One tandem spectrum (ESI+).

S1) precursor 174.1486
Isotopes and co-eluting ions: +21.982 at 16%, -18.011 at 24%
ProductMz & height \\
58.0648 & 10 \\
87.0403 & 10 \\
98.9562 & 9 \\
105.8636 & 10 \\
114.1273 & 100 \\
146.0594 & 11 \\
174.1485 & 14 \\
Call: Ion C9H20NO2+, likely [M+H]+ of C9H19NO2; structure open. Likely class: Carboxylic acids and derivatives. Estimated probability 0.79. Observed at 260 s. Collision energy 35.
Candidates for C9H19NO2 [M+H]+, with the chance of each: 0.15 Imagabalin, CCCC(C)CC(N)CC(=O)O; 0.85 something else
Peaks: m/z 58.0648 C3H8N+; m/z 114.1273 C7H16N+; m/z 174.1485 precursor

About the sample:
Source: Homo sapiens
Acquired on: Obitrap ID-X Tribrid
Material: tibial bone
Decomposition stage: Skeletonised
Method: HILIC, positive ESI, metabolomics
Time: 872 days post-mortem
Clinical group: deceased body donor
Title: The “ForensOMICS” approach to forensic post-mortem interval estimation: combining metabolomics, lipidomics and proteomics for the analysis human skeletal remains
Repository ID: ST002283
